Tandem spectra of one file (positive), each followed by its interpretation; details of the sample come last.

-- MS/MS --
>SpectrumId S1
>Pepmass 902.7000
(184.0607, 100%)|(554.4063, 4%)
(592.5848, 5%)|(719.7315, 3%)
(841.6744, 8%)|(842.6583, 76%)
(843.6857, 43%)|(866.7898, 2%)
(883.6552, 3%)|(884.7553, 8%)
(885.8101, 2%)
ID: A weak lead: PC O-46:7, C54H96NO7P, [M+H]+. A better scan would help confirm this. Retention 1420 s.
Assigned peaks: 843.6857: C52H94NO5P+•; 184.0607: C8H10NO4+

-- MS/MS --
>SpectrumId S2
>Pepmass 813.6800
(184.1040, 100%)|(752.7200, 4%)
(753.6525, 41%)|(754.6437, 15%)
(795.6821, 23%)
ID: Best ion formula, uncertain: C47H94N2O6P+. A better scan would help confirm this. Some main peaks are unassigned, so the spectrum may be mixed. Retention 1418 s.

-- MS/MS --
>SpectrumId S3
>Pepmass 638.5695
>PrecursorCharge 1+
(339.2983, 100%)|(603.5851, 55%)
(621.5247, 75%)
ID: Best ion formula, uncertain: C39H76NO5+. A better scan would help confirm this. Some main peaks are unassigned, so the spectrum may be mixed. Retention 1404 s.

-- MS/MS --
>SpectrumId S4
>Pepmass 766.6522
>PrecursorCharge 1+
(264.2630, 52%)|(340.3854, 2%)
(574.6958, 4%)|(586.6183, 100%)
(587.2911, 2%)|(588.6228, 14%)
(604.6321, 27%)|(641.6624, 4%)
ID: Ion formula C46H88NO7+; adduct and structure open. A better scan would help confirm this. Retention 1415 s.

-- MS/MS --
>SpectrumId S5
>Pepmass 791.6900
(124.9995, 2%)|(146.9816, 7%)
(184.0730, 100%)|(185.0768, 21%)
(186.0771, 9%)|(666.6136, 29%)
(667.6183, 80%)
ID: Best ion formula, uncertain: C45H94N2O6P+. The selected precursor is its M+2 isotope peak. Retention 1422 s.

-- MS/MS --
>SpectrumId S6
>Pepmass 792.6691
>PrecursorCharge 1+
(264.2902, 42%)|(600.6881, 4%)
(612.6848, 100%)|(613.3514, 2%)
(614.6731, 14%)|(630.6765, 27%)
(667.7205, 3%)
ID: Ion formula C48H90NO7+; adduct and structure open. A better scan would help confirm this. Some main peaks are unassigned, so the spectrum may be mixed. Retention 1410 s.

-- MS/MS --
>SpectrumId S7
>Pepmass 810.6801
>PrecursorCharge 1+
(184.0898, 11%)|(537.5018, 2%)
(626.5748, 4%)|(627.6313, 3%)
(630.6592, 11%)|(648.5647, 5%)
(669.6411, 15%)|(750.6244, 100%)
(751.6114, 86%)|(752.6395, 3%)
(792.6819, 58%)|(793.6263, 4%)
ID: Best ion formula, uncertain: C48H92NO8+. A better scan would help confirm this. Retention 1417 s.

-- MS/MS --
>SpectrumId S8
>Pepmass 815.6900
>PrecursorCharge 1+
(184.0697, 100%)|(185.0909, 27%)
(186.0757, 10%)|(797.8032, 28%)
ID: Best ion formula, uncertain: C47H94N2O6P+. The selected precursor is its M+2 isotope peak. Retention 1408 s.

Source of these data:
Species: Homo sapiens
Mass spectrometer: LTQ Velos ETD
Sample: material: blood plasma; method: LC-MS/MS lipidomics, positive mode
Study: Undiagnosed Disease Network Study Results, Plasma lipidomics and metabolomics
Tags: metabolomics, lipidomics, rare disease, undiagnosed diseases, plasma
